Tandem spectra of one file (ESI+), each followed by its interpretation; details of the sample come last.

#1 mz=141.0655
56.9652 8
58.0655 2 C3H8N+
68.0496 2 C4H6N+
69.0701 2 C5H9+
70.0653 2 C4H8N+
72.0810 6
72.9373 6
74.0602 3 C3H8NO+
74.0966 4
81.0335 2 C5H5O+
81.0447 2 C4H5N2+
86.0965 4
90.9476 3
95.0494 3
95.0602 19 C5H7N2+
96.0442 3 C5H6NO+
96.0683 6
97.0282 3 C5H5O2+
98.0598 2 C5H8NO+
98.9839 2
100.0242 2
108.9580 2
109.0283 2
112.0393 4 C5H6NO2+
112.0752 2
113.0229 3
113.9634 7
114.0549 5 C5H8NO2+
114.1023 2
116.9659 2
119.0188 5
123.0073 2
123.0553 6 C6H7N2O+
124.0391 4 C6H6NO2+
131.9740 2
141.0655 100 precursor
Result: Ion C6H9N2O2+, likely [M+H]+ of C6H8N2O2; structure open. Confidence 0.87. Observed at 0.4 min.

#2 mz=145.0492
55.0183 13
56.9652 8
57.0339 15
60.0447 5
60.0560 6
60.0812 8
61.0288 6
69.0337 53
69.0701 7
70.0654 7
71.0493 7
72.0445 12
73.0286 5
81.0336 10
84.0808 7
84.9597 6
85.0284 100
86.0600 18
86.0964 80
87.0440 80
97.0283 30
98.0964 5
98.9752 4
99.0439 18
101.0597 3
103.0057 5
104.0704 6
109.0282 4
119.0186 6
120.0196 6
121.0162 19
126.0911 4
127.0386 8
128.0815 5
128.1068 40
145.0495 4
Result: Precursor loses CH2O2 to 99.0439, C2H4O2 to 85.0284, CH2O2 + H2O to 81.0336. By mass alone: 127.0386 C6H7O3+, 99.0439 C5H7O2+, 97.0283 C5H5O2+, 87.0440 C4H7O2+, 85.0284 C4H5O2+, 81.0336 C5H5O+, 73.0286 C3H5O2+, 72.0445 C3H6NO+, 71.0493 C4H7O+, 69.0701 C5H9+, 69.0337 C4H5O+, 61.0288 C2H5O2+, 57.0339 C3H5O+, 55.0183 C3H3O+. Commonly read as 85.0284 (the acylcarnitine marker), though other structures fit. Observed at 0.3 min.

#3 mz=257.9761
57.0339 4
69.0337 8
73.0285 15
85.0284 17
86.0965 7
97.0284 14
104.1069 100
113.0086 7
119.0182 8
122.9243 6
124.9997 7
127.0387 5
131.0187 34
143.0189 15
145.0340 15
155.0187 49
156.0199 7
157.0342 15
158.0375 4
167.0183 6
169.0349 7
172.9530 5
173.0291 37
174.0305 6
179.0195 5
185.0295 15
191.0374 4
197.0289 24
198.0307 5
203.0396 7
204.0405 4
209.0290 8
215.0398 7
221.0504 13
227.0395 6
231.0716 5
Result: Not annotated. Observed at 0.3 min.

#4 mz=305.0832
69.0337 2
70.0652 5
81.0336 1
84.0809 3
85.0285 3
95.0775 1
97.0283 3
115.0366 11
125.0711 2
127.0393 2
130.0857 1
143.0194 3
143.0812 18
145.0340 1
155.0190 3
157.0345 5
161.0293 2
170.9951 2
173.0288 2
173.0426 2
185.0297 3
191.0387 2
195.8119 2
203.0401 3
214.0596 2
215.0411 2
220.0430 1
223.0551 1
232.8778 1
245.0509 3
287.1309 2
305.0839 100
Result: By mass alone: 130.0857 C6H12NO2+, 127.0393 C6H7O3+, 97.0283 C5H5O2+, 85.0285 C4H5O2+, 84.0809 C5H10N+, 81.0336 C5H5O+, 70.0652 C4H8N+, 69.0337 C4H5O+. Commonly read as 84.0809 (lysine or pipecolate immonium), 70.0652 (proline immonium), though other structures fit. Observed at 0.3 min.

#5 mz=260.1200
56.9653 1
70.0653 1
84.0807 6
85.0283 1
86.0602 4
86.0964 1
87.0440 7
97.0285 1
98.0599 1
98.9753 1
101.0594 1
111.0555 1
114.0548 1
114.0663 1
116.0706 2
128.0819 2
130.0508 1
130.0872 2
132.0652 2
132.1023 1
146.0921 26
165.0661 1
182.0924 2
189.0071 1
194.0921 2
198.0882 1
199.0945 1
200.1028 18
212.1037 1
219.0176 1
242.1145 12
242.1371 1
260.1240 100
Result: By mass alone: 146.0921 C5H12N3O2+, 132.0652 C5H10NO3+, 116.0706 C5H10NO2+, 87.0440 C4H7O2+, 86.0602 C4H8NO+. Observed at 0.3 min.

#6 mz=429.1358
185.0415 3 C6H10NaO5+
205.0470 12 C9H10NaO4+
266.0753 2
267.0833 21 C11H16NaO6+
429.1361 100 precursor
Result: [M+Na]+ of C17H26O11; a weak lead is COc1cc(C(O)C(O)CO)cc(OC)c1OC1OC(CO)C(O)C(O)C1O or something close to it. Confidence 0.69. Observed at 0.4 min.
Structure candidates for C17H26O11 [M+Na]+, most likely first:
COc1cc(C(O)C(O)CO)cc(OC)c1OC1OC(CO)C(O)C(O)C1O (0.69)
none of these (0.31)

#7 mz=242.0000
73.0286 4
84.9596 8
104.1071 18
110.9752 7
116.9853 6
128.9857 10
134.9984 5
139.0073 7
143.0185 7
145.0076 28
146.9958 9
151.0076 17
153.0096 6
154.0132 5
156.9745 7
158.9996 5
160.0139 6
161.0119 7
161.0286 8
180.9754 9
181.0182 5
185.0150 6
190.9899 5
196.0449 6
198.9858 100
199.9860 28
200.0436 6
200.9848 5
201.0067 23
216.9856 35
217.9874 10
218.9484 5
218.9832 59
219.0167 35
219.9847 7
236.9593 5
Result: Likely metal adduct ion. Confidence 0.61. Observed at 0.2 min.

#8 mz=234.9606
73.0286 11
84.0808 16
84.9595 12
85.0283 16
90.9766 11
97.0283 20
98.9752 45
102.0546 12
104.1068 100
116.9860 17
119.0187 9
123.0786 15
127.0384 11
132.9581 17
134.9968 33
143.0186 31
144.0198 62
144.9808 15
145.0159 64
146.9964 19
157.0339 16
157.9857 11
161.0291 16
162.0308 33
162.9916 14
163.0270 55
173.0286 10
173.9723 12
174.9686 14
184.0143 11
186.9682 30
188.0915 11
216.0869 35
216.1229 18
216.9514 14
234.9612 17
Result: Likely inorganic or metal-containing ion. A better scan would help confirm this. Confidence 0.77. Observed at 0.2 min.

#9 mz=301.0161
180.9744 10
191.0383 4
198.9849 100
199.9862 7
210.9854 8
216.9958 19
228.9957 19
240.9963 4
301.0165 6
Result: Formula candidates: C9H10NaO10+ (score 0.31, explains 69%). Observed at 0.3 min.

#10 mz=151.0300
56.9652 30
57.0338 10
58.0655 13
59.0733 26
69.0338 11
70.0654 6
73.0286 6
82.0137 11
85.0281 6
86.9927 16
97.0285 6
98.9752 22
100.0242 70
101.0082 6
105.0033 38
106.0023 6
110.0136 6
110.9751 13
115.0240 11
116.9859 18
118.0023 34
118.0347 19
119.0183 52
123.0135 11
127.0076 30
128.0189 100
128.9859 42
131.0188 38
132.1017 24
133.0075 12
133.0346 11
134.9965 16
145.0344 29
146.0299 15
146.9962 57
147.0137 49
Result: By mass alone: 73.0286 C3H5O2+. Observed at 0.2 min.

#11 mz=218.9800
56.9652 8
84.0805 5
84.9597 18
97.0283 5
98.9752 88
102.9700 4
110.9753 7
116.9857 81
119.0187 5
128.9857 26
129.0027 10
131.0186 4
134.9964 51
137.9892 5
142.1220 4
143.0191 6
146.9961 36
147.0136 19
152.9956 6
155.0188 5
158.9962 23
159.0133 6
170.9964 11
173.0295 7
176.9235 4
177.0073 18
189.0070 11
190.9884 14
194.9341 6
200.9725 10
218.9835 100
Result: Unknown. Observed at 0.2 min.

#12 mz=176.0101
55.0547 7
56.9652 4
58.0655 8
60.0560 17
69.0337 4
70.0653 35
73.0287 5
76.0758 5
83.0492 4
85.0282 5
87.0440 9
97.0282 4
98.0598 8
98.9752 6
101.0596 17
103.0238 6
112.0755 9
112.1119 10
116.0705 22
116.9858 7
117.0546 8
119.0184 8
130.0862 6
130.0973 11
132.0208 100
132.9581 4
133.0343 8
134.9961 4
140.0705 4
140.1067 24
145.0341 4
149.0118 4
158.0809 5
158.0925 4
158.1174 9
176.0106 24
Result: Precursor loses CO2 to 132.0208. By mass alone: 87.0440 C4H7O2+, 73.0287 C3H5O2+, 55.0547 C4H7+. Observed at 0.3 min.

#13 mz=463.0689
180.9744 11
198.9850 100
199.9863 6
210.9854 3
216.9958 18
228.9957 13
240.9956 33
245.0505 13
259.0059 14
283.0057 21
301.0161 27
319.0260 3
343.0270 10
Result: Formula candidates: C15H20NaO15+ (score 0.32, explains 94%). Precursor loses C6H10O5 to 301.0161, C6H12O6 to 283.0057. Observed at 0.3 min.

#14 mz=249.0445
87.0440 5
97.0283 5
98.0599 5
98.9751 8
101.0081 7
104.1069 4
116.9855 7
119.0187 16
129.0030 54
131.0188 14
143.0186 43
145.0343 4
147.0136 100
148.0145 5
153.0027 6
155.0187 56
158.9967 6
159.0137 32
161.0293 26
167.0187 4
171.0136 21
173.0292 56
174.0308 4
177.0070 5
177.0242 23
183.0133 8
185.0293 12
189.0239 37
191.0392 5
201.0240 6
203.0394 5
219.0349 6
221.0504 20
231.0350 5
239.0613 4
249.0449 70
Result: Precursor loses CO to 221.0504, C2H4O2 to 189.0239, CH2O2 + H2O to 185.0293. Observed at 0.3 min.

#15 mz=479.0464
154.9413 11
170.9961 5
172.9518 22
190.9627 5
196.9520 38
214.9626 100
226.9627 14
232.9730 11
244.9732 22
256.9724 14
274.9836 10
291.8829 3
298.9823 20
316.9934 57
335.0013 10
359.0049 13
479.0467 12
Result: Likely inorganic or metal-containing ion. Confidence 0.80. Observed at 0.3 min.

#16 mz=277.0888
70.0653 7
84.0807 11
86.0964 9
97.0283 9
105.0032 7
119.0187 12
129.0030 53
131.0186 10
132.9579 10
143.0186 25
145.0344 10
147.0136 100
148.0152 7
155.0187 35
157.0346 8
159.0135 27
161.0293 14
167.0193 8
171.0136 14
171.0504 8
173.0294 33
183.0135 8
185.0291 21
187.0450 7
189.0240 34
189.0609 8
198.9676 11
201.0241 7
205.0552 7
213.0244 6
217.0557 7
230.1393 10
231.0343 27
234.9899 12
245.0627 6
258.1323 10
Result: By mass alone: 97.0283 C5H5O2+, 86.0964 C5H12N+, 84.0807 C5H10N+, 70.0653 C4H8N+. Observed at 0.3 min.

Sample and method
Source: Homo sapiens
Mass spectrometer: Q Exactive
Sample metadata: time: visit 1; method: C18 reverse phase, positive mode, Q Exactive; material: stool; treatment: baseline (normal sleep); extract: ethanol-water (9:1)
Data set: ONR Primary - Stool
MassIVE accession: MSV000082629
